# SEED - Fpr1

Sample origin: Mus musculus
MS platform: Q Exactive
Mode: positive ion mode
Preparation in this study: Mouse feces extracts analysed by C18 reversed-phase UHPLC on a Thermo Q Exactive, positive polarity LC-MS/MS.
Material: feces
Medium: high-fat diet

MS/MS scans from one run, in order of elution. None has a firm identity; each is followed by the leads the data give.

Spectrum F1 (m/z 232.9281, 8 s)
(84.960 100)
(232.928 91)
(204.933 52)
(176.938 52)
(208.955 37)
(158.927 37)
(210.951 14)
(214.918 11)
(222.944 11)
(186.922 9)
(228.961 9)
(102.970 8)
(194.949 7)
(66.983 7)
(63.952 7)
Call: Likely inorganic or metal-containing ion.

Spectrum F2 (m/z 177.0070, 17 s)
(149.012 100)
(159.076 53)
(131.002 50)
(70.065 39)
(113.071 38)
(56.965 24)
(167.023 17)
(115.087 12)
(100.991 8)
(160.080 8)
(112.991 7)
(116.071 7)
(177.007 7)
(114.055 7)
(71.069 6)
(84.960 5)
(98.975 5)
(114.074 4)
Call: Likely metal adduct ion.

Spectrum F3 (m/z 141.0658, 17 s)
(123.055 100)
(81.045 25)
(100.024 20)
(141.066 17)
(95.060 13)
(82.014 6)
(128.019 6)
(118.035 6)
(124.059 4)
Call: Likely imidazole propionate, O=C(O)CCc1c[nH]cn1 (C6H8N2O2, [M+H]+).
Ranked candidates for C6H8N2O2 [M+H]+: imidazole propionate, O=C(O)CCc1c[nH]cn1, p=73%; 2-(1,2-dihydropyrazin-2-yl)acetic acid, O=C(O)CC1C=NC=CN1, p=9%; not listed, p=18%
Annotated peaks: 81.045 = C4H5N2+; 95.060 = C5H7N2+; 123.055 = C6H7N2O+; 141.066 = C6H9N2O2+ precursor

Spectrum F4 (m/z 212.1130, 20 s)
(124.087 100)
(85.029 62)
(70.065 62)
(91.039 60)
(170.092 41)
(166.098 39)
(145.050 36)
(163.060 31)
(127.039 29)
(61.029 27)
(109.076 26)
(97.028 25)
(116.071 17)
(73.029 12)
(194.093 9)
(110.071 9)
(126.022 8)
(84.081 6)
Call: Composition C7H18NO6+; not identified further. This scan alone may not settle the call.
Annotated peaks: 61.029 = C2H5O2+; 73.029 = C3H5O2+; 85.029 = C4H5O2+; 91.039 = C3H7O3+; 97.028 = C5H5O2+; 127.039 = C6H7O3+; 145.050 = C6H9O4+; 163.060 = C6H11O5+

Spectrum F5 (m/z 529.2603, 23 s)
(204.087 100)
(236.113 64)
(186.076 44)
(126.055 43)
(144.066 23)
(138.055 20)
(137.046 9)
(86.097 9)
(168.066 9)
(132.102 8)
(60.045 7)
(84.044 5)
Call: By mass alone: 168.066 C8H10NO3+, 144.066 C6H10NO3+, 138.055 C7H8NO2+, 132.102 C6H14NO2+, 126.055 C6H8NO2+, 86.097 C5H12N+, 60.045 C2H6NO+. No formula scored well. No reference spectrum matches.

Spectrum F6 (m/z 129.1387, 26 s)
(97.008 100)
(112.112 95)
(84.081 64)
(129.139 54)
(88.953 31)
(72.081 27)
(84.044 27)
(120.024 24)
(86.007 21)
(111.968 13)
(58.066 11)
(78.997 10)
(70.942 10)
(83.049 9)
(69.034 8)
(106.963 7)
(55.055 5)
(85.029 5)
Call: Likely formula C7H16N2 ([M+H]+, ion C7H17N2+).

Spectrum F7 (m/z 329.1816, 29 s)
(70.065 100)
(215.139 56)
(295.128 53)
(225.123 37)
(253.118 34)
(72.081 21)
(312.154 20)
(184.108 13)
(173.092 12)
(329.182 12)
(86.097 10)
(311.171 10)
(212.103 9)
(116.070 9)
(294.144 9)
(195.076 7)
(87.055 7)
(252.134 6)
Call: Likely Asn-Pro-Val, CC(C)C(NC(=O)C1CCCN1C(=O)C(N)CC(N)=O)C(=O)O or a close isomer (C14H24N4O5, [M+H]+).
Ranked candidates for C14H24N4O5 [M+H]+: Asn-Pro-Val, CC(C)C(NC(=O)C1CCCN1C(=O)C(N)CC(N)=O)C(=O)O, p=70%; not listed, p=30%
Annotated peaks: 70.065 = C4H8N+; 72.081 = C4H10N+; 86.097 = C5H12N+; 87.055 = C3H7N2O+; 116.070 = C5H10NO2+; 173.092 = C7H13N2O3+; 184.108 = C8H14N3O2+; 195.076 = C9H11N2O3+; 212.103 = C9H14N3O3+; 215.139 = C10H19N2O3+; 225.123 = C11H17N2O3+; 252.134 = C12H18N3O3+; 253.118 = C12H17N2O4+; 294.144 = C14H20N3O4+; 311.171 = C14H23N4O4+; 312.154 = C14H22N3O5+; 329.182 = C14H25N4O5+ precursor

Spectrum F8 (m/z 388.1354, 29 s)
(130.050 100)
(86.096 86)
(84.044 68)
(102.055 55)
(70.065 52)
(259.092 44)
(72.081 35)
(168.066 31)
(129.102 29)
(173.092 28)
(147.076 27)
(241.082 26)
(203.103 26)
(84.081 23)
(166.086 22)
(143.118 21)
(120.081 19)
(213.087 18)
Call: Tentative composition C15H22N3O9+.
Annotated peaks: 70.065 = C4H8N+; 72.081 = C4H10N+; 84.044 = C4H6NO+; 84.081 = C5H10N+; 86.096 = C5H12N+; 102.055 = C4H8NO2+; 120.081 = C8H10N+; 129.102 = C6H13N2O+; 130.050 = C5H8NO3+; 143.118 = C7H15N2O+; 147.076 = C5H11N2O3+; 166.086 = C9H12NO2+; 168.066 = C8H10NO3+; 173.092 = C7H13N2O3+; 203.103 = C8H15N2O4+; 213.087 = C9H13N2O4+; 241.082 = C10H13N2O5+; 259.092 = C10H15N2O6+

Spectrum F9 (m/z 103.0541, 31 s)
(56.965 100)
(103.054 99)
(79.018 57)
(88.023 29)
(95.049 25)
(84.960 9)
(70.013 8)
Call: Composition C8H7+; not identified further. Possibly formed in the source. Much of the strong signal is not assigned to this ion.

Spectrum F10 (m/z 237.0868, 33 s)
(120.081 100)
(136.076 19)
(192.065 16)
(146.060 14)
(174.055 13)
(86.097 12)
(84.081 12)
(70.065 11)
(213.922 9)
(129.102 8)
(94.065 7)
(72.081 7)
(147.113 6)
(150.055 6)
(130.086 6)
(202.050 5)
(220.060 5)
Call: Likely Formylkynurenine, NC(CC(=O)c1ccccc1NC=O)C(=O)O (C11H12N2O4, [M+H]+).
Ranked candidates for C11H12N2O4 [M+H]+: Formylkynurenine, NC(CC(=O)c1ccccc1NC=O)C(=O)O, p=77%; 4-(2-aminophenyl)-2-formamido-4-oxobutanoic acid, Nc1ccccc1C(=O)CC(NC=O)C(=O)O, p=5%; not listed, p=18%
Annotated peaks: 70.065 = C4H8N+; 84.081 = C5H10N+; 94.065 = C6H8N+; 120.081 = C8H10N+; 136.076 = C8H10NO+; 146.060 = C9H8NO+; 150.055 = C8H8NO2+; 174.055 = C10H8NO2+; 192.065 = C10H10NO3+; 202.050 = C11H8NO3+; 220.060 = C11H10NO4+

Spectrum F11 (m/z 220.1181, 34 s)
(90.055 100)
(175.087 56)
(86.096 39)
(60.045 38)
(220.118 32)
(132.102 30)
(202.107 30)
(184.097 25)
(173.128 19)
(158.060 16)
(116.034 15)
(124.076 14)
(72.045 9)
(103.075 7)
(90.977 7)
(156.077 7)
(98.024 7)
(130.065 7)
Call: Likely pantothenic acid, CC(C)(CO)C(O)C(=O)NCCC(=O)O (C9H17NO5, [M+H]+). Class: Organooxygen compounds.
Ranked candidates for C9H17NO5 [M+H]+: pantothenic acid, CC(C)(CO)C(O)C(=O)NCCC(=O)O, p=85%; not listed, p=15%
Annotated peaks: 60.045 = C2H6NO+; 72.045 = C3H6NO+; 86.096 = C5H12N+; 90.055 = C3H8NO2+; 98.024 = C4H4NO2+; 103.075 = C5H11O2+; 116.034 = C4H6NO3+; 124.076 = C7H10NO+; 130.065 = C9H8N+; 132.102 = C6H14NO2+; 184.097 = C9H14NO3+; 202.107 = C9H16NO4+; 220.118 = C9H18NO5+ precursor

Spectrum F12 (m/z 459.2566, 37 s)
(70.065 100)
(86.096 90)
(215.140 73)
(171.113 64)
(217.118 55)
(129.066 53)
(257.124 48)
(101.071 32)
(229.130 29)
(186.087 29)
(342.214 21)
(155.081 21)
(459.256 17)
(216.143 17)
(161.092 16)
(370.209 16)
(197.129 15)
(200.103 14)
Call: By mass alone: 171.113 C8H15N2O2+, 161.092 C6H13N2O3+, 155.081 C7H11N2O2+, 129.066 C5H9N2O2+, 101.071 C4H9N2O+, 86.096 C5H12N+, 70.065 C4H8N+. Formula candidates: C19H35N6O7+ (score 0.23, explains 96%). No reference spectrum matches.

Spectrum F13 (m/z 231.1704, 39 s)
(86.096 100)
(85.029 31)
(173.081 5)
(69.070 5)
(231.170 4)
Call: Likely formula C11H22N2O3 ([M+H]+, ion C11H23N2O3+).
Ranked candidates for C11H22N2O3 [M+H]+: H-Ile-Val-OH, CCC(C)C(N)C(=O)NC(C(=O)O)C(C)C, p=11%; Leucylvaline, CC(C)CC(N)C(=O)NC(C(=O)O)C(C)C, p=5%; not listed, p=84%
Annotated peaks: 69.070 = C5H9+; 85.029 = C4H5O2+; 86.096 = C5H12N+; 231.170 = C11H23N2O3+ precursor

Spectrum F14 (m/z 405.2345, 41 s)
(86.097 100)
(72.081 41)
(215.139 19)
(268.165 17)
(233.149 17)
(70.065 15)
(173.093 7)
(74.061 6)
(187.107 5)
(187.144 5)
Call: Likely formula C17H32N4O7 ([M+H]+, ion C17H33N4O7+).
Annotated peaks: 70.065 = C4H8N+; 72.081 = C4H10N+; 74.061 = C3H8NO+; 86.097 = C5H12N+; 173.093 = C7H13N2O3+; 187.107 = C8H15N2O3+; 187.144 = C9H19N2O2+; 215.139 = C10H19N2O3+; 233.149 = C10H21N2O4+; 268.165 = C13H22N3O3+

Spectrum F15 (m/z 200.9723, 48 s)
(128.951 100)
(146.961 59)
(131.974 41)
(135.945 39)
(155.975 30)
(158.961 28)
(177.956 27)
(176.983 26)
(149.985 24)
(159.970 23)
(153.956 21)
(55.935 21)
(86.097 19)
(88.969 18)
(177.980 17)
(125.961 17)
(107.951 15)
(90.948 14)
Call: Probably not a sample metabolite as such: iron adduct ion, FeC5H7NO4+.

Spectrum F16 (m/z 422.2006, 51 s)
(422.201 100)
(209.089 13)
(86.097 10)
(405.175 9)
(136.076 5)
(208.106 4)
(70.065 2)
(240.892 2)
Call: Tentative composition C17H29N5NaO6+.
Annotated peaks: 70.065 = C4H8N+; 86.097 = C5H12N+; 136.076 = C8H10NO+; 208.106 = C8H15N3NaO2+; 209.089 = C8H14N2NaO3+; 405.175 = C17H26N4NaO6+; 422.201 = C17H29N5NaO6+ precursor

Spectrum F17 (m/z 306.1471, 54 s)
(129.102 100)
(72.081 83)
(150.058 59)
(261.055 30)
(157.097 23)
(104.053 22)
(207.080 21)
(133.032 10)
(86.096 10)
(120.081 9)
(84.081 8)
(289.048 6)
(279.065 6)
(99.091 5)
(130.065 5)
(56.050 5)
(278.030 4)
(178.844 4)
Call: By mass alone: 157.097 C7H13N2O2+, 129.102 C6H13N2O+, 120.081 C8H10N+, 86.096 C5H12N+, 84.081 C5H10N+, 72.081 C4H10N+. Formula candidates: C12H24N3O4S+ (score 0.08, explains 81%). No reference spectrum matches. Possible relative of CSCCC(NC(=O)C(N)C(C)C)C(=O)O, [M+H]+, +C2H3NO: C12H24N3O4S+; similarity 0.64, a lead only.

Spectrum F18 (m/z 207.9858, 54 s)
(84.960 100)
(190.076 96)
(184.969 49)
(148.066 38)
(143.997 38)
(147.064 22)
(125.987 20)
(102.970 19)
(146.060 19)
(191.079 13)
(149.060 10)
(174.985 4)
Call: Probably not a sample metabolite as such: calcium adduct ion, CaC6H6N3OS+.

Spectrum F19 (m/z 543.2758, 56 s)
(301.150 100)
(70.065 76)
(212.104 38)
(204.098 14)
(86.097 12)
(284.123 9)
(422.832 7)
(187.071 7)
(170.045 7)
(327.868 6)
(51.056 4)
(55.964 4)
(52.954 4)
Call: Likely formula C23H38N6O9 ([M+H]+, ion C23H39N6O9+).
Annotated peaks: 70.065 = C4H8N+; 86.097 = C5H12N+; 170.045 = C7H8NO4+; 187.071 = C7H11N2O4+; 204.098 = C7H14N3O4+; 212.104 = C9H14N3O3+; 284.123 = C12H18N3O5+

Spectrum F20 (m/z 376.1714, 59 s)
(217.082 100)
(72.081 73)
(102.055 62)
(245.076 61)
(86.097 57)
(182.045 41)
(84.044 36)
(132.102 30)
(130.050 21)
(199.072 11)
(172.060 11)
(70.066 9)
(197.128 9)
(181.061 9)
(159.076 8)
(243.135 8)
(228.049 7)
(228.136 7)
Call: Tentatively Asp-Glu-Leu, CC(C)CC(NC(=O)C(CCC(=O)O)NC(=O)C(N)CC(=O)O)C(=O)O or a related isomer (C15H25N3O8, [M+H]+).
Ranked candidates for C15H25N3O8 [M+H]+: Asp-Glu-Ile, CCC(C)C(NC(=O)C(CCC(=O)O)NC(=O)C(N)CC(=O)O)C(=O)O, p=9%; Asp-Glu-Leu, CC(C)CC(NC(=O)C(CCC(=O)O)NC(=O)C(N)CC(=O)O)C(=O)O, p=8%; not listed, p=83%
Annotated peaks: 70.066 = C4H8N+; 72.081 = C4H10N+; 84.044 = C4H6NO+; 86.097 = C5H12N+; 102.055 = C4H8NO2+; 130.050 = C5H8NO3+; 132.102 = C6H14NO2+; 159.076 = C6H11N2O3+; 172.060 = C7H10NO4+; 181.061 = C8H9N2O3+; 182.045 = C8H8NO4+; 197.128 = C10H17N2O2+; 199.072 = C8H11N2O4+; 217.082 = C8H13N2O5+; 228.049 = C9H10NO6+; 245.076 = C9H13N2O6+

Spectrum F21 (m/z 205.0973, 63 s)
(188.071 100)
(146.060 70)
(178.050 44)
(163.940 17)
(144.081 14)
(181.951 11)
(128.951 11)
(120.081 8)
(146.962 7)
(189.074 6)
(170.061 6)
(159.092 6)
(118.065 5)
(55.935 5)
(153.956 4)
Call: Likely formula C11H12N2O2 ([M+H]+, ion C11H13N2O2+). This scan alone may not settle the call.
Ranked candidates for C11H12N2O2 [M+H]+: Tryptophan, NC(Cc1c[nH]c2ccccc12)C(=O)O, p=24%; 2-(1H-indol-3-ylmethylamino)acetic acid, O=C(O)CNCc1c[nH]c2ccccc12, p=9%; not listed, p=67%
Annotated peaks: 118.065 = C8H8N+; 120.081 = C8H10N+; 144.081 = C10H10N+; 146.060 = C9H8NO+; 159.092 = C10H11N2+; 170.061 = C11H8NO+; 188.071 = C11H10NO2+

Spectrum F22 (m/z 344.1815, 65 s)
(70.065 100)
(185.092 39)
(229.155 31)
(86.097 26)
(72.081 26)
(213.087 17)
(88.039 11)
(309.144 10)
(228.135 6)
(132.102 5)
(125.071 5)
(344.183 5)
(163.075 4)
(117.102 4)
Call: Tentatively Asp-Pro-Ile, CCC(C)C(NC(=O)C1CCCN1C(=O)C(N)CC(=O)O)C(=O)O or a related isomer (C15H25N3O6, [M+H]+).
Ranked candidates for C15H25N3O6 [M+H]+: Asp-Pro-Ile, CCC(C)C(NC(=O)C1CCCN1C(=O)C(N)CC(=O)O)C(=O)O, p=24%; Asp-Pro-Leu, CC(C)CC(NC(=O)C1CCCN1C(=O)C(N)CC(=O)O)C(=O)O, p=16%; not listed, p=60%
Annotated peaks: 70.065 = C4H8N+; 72.081 = C4H10N+; 86.097 = C5H12N+; 88.039 = C3H6NO2+; 117.102 = C5H13N2O+; 125.071 = C6H9N2O+; 132.102 = C6H14NO2+; 163.075 = C10H11O2+; 185.092 = C8H13N2O3+; 213.087 = C9H13N2O4+; 228.135 = C10H18N3O3+; 229.155 = C11H21N2O3+; 309.144 = C15H21N2O5+; 344.183 = C15H26N3O6+ precursor

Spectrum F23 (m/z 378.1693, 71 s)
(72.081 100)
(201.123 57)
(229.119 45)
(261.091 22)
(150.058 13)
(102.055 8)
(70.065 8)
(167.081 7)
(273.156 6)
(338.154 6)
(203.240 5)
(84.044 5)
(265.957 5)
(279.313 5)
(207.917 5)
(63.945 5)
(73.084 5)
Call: Tentatively Val-Glu-Met, CSCCC(NC(=O)C(CCC(=O)O)NC(=O)C(N)C(C)C)C(=O)O or a related isomer (C15H27N3O6S, [M+H]+).
Ranked candidates for C15H27N3O6S [M+H]+: Val-Glu-Met, CSCCC(NC(=O)C(CCC(=O)O)NC(=O)C(N)C(C)C)C(=O)O, p=67%; not listed, p=33%
Annotated peaks: 70.065 = C4H8N+; 72.081 = C4H10N+; 84.044 = C4H6NO+; 102.055 = C4H8NO2+; 150.058 = C5H12NO2S+; 167.081 = C8H11N2O2+; 201.123 = C9H17N2O3+; 229.119 = C10H17N2O4+; 261.091 = C10H17N2O4S+

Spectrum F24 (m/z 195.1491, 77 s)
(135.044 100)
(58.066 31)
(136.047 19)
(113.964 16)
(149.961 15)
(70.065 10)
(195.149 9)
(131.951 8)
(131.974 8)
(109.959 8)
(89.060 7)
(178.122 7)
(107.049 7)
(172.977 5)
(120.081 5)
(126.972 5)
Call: Tentative composition C11H19N2O+.

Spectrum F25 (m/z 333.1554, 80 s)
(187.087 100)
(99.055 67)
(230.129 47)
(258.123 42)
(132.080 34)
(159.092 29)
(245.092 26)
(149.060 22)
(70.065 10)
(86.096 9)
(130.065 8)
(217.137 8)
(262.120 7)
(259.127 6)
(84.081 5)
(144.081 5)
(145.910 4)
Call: Likely CC(N)C(=O)NC(Cc1c[nH]c2ccccc12)C(=O)NCC(=O)O or a close isomer (C16H20N4O4, [M+H]+).
Ranked candidates for C16H20N4O4 [M+H]+: CC(N)C(=O)NC(Cc1c[nH]c2ccccc12)C(=O)NCC(=O)O, p=74%; not listed, p=26%
Annotated peaks: 70.065 = C4H8N+; 84.081 = C5H10N+; 86.096 = C5H12N+; 99.055 = C4H7N2O+; 130.065 = C9H8N+; 132.080 = C9H10N+; 144.081 = C10H10N+; 149.060 = C9H9O2+; 159.092 = C10H11N2+; 187.087 = C11H11N2O+; 230.129 = C13H16N3O+; 245.092 = C13H13N2O3+; 258.123 = C14H16N3O2+
